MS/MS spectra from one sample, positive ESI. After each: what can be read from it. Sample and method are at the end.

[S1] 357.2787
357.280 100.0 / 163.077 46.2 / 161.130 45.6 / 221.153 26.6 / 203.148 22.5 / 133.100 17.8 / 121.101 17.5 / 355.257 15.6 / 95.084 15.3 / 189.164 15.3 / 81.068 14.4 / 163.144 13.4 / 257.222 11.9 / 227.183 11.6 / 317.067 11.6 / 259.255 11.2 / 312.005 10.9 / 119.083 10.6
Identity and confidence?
Tentative composition C24H37O2+. Some main peaks are unassigned, so the spectrum may be mixed. Retention time: 280 s.

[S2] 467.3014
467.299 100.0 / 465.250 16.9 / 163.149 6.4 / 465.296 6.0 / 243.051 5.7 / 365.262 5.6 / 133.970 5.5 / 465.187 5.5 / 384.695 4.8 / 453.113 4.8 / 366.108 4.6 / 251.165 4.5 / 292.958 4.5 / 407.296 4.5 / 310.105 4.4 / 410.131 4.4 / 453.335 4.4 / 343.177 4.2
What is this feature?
No confident match or formula. Retention time: 281 s.

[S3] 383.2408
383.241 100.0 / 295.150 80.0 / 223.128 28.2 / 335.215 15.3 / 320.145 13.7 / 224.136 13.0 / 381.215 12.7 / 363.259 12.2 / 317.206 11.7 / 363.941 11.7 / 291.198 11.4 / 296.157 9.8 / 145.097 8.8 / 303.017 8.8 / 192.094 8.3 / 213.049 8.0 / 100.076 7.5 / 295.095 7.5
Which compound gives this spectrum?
Small ions: 145.097 C6H13N2O2+, 100.076 C5H10NO+. Retention time: 283 s.

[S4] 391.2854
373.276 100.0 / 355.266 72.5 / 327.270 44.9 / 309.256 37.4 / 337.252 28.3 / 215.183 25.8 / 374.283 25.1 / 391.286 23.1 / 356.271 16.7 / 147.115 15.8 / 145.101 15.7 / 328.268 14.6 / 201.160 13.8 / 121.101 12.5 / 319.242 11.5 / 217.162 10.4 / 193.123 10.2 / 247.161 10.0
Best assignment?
Tentatively 12-Ketolithocholic acid, CC(CCC(=O)O)C1CCC2C3CCC4CC(O)CCC4(C)C3CC(=O)C12C (C24H38O4, [M+H]+). Retention time: 284 s.

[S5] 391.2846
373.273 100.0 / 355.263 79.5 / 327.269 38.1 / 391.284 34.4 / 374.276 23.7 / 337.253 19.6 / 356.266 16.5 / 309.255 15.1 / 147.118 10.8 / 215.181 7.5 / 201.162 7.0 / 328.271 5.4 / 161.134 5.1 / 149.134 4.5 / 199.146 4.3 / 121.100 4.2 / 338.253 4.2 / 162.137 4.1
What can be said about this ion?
The ion is C24H39O4+. Likely class: Steroids and steroid derivatives. A better scan would help confirm this. Retention time: 286 s.
Peaks: 121.100: C9H13+; 147.118: C11H15+; 327.269: C23H35O+ (CH2O2 + H2O lost); 337.253: C24H33O+ (3 H2O lost); 355.263: C24H35O2+ (2 H2O lost); 373.273: C24H37O3+ (H2O lost); 391.284: precursor

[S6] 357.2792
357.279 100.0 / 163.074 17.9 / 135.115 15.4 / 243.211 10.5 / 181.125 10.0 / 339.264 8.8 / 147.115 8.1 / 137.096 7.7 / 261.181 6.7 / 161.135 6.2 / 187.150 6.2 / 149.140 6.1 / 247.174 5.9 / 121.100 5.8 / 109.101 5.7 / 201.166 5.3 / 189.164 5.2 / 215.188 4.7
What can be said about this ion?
The ion is C24H37O2+. Retention time: 291 s.

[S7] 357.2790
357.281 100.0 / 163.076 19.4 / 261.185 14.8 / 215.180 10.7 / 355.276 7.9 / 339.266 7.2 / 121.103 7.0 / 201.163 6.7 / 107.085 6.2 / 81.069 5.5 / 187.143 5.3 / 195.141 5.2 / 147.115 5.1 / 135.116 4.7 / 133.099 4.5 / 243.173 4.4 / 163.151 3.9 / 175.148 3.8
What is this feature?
The ion is C24H37O2+. Retention time: 292 s.

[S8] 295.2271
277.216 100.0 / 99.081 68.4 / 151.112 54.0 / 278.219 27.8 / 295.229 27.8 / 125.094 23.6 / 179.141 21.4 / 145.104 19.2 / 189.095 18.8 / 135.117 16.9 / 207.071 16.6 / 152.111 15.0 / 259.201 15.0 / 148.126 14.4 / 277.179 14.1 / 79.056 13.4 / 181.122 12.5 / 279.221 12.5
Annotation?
The ion is C18H31O3+. Retention time: 292 s.

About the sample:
Sample origin: Homo sapiens
MS platform: maXis
Study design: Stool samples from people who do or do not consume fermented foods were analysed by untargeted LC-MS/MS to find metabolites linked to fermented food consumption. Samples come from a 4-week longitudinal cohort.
Material: feces
Dataset: Danone fermentation study
